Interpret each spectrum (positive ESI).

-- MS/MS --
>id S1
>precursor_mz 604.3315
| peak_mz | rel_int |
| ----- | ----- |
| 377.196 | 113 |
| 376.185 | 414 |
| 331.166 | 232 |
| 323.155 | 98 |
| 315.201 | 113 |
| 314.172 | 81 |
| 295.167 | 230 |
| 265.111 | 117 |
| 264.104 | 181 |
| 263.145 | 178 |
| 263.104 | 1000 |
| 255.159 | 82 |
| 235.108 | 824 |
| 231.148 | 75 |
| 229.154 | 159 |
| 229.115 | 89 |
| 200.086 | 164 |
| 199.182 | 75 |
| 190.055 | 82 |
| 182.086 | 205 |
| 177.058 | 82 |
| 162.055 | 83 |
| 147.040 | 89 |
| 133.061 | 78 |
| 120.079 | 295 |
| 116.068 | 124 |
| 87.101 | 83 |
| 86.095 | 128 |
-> Likely formula C30H45N5O8 ([M+H]+, ion C30H46N5O8+). (p = 0.76). Retention 251 s.
Assigned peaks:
- 86.095: C5H12N+
- 133.061: C4H9N2O3+
- 147.040: C4H7N2O4+
- 162.055: C9H8NO2+
- 200.086: C4H14N3O6+
- 229.115: C5H17N4O6+
- 229.154: C11H21N2O3+
- 231.148: C14H19N2O+
- 235.108: C12H15N2O3+
- 315.201: C14H27N4O4+
- 331.166: C18H23N2O4+
- 376.185: C19H26N3O5+
- 377.196: C21H29O6+

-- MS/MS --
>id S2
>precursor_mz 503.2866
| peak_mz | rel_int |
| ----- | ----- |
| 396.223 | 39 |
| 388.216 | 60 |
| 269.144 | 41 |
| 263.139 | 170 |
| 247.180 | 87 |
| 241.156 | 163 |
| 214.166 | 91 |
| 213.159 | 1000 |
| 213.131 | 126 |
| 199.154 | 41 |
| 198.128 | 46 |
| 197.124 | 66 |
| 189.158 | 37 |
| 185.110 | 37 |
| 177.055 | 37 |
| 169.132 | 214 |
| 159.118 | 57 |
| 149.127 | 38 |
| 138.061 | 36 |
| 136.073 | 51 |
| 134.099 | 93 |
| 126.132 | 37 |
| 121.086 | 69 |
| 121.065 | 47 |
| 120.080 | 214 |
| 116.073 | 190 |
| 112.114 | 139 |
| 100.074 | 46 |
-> Likely formula C26H38N4O6 ([M+H]+, ion C26H39N4O6+). (p = 0.88). Retention 254 s.
Assigned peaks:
- 120.080: C8H10N+
- 121.065: C8H9O+
- 169.132: C9H17N2O+
- 197.124: C5H17N4O4+
- 198.128: C14H16N+
- 199.154: C9H19N4O+
- 213.159: C11H21N2O2+
- 241.156: C12H21N2O3+
- 247.180: C15H23N2O+
- 263.139: C14H19N2O3+
- 269.144: C8H21N4O6+

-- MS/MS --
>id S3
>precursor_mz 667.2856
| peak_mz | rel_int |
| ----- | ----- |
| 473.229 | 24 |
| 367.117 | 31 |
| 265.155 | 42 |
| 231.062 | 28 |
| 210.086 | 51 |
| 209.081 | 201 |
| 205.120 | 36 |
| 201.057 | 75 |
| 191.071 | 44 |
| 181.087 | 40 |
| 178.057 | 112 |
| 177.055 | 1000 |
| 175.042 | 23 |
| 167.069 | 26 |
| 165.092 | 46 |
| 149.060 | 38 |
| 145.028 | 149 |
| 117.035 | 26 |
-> Ion formula probably C35H43N2O11+. (p = 0.75). Retention 256 s.
Assigned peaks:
- 145.028: C9H5O2+
- 177.055: C10H9O3+
- 191.071: C11H11O3+
- 209.081: C11H13O4+
- 265.155: C14H21N2O3+

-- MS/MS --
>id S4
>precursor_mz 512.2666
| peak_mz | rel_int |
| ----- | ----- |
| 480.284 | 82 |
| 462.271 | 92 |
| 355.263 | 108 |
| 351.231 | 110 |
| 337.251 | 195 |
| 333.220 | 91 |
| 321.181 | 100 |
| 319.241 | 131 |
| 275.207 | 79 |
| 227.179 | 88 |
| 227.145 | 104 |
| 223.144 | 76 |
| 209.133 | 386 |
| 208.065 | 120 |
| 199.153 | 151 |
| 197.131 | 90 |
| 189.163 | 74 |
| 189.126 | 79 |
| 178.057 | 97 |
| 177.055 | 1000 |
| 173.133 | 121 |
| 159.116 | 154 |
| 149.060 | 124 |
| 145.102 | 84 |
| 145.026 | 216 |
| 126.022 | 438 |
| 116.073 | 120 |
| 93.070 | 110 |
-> Likely formula C26H41NO7S ([M+H]+, ion C26H42NO7S+). A better scan would help confirm this. (p = 0.71). Retention 254 s.
Assigned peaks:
- 93.070: C7H9+
- 126.022: C2H8NO3S+
- 149.060: C9H9O2+
- 159.116: C12H15+
- 173.133: C13H17+
- 177.055: C10H9O3+
- 189.163: C14H21+
- 209.133: C16H17+
- 227.145: C13H23OS+
- 227.179: C17H23+
- 319.241: C24H31+ (C2H11NO7S lost)
- 333.220: C24H29O+ (C2H13NO6S lost)
- 337.251: C24H33O+ (C2H9NO6S lost)
- 351.231: C24H31O2+ (C2H11NO5S lost)
- 355.263: C24H35O2+ (C2H7NO5S lost)

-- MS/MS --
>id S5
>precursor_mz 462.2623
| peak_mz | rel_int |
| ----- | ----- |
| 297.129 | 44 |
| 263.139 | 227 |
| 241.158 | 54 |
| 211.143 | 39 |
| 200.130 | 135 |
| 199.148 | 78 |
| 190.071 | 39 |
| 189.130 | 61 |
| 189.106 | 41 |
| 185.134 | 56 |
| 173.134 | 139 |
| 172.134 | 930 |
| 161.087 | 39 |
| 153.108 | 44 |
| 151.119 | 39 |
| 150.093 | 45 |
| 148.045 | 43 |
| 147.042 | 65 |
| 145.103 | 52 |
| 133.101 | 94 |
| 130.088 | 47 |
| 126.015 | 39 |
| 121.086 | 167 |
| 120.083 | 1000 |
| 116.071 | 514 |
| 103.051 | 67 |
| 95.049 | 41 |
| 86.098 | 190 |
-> Ion formula probably C24H36N3O6+. Retention 254 s.

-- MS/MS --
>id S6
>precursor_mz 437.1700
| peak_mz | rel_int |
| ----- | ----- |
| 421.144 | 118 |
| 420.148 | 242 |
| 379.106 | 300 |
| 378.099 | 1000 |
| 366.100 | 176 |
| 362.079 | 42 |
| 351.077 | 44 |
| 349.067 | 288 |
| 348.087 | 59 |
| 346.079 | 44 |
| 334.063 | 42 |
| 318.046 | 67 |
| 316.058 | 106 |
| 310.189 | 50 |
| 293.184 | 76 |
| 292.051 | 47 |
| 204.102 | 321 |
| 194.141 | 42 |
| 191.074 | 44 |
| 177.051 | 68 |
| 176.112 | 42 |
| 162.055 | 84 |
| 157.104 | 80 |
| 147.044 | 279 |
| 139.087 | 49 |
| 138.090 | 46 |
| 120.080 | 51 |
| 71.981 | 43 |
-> Ion formula probably C24H25N2O6+. The call may need more than this one scan. Retention 251 s.

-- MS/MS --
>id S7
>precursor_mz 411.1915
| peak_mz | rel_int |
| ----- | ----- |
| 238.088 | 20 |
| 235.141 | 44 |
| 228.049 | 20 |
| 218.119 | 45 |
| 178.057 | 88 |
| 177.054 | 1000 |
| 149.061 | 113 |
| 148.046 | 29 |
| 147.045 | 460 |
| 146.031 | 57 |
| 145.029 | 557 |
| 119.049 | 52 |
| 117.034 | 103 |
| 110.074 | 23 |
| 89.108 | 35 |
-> [M+H]+ of C23H26N2O5, probably COc1cc(C=CC(=O)NCCCCNC(=O)C=Cc2ccc(O)cc2)ccc1O. Class: Cinnamic acids and derivatives. (p = 0.70). Retention 252 s.
Assigned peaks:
- 117.034: C8H5O+
- 119.049: C8H7O+ (*C=Cc1ccc(O)cc1)
- 145.029: C9H5O2+
- 177.054: C10H9O3+ feruloyl acylium
Structure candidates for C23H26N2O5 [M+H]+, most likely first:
- COc1cc(C=CC(=O)NCCCCNC(=O)C=Cc2ccc(O)cc2)ccc1O (70%)
- Coumaroyl feruloylputrescine, COc1cc(C=CC(=O)N(CCCCN)C(=O)C=Cc2ccc(O)cc2)ccc1O (4%)
- other (26%)

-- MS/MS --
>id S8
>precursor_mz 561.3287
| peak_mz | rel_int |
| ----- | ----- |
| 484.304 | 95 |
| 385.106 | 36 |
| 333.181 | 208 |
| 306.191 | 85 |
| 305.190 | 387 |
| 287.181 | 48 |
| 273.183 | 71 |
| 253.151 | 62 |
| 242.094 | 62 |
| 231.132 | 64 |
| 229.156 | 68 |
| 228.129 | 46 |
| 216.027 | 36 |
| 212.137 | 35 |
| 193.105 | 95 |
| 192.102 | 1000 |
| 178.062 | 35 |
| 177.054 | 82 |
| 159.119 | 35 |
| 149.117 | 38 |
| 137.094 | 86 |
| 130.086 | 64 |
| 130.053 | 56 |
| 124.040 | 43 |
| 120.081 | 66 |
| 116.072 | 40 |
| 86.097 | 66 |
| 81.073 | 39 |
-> Likely formula C29H44N4O7 ([M+H]+, ion C29H45N4O7+). A better scan would help confirm this. (p = 0.87). Retention 250 s.
Assigned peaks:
- 86.097: C5H12N+
- 120.081: C8H10N+
- 124.040: C6H6NO2+
- 130.086: C6H12NO2+
- 177.054: C10H9O3+
- 192.102: C11H14NO2+
- 229.156: C11H21N2O3+
- 242.094: C18H12N+
- 305.190: C22H25O+
- 333.181: C18H25N2O4+

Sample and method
Species: Mus musculus
Instrument: maXis
Preparation in this study: Fecal extracts analysed by LC-MS/MS on a maXis qTOF instrument; solvent blanks were run between samples.
Treatment: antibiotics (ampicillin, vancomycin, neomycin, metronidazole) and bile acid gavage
Method: maXis qTOF, LC-MS/MS
Material: feces
Title: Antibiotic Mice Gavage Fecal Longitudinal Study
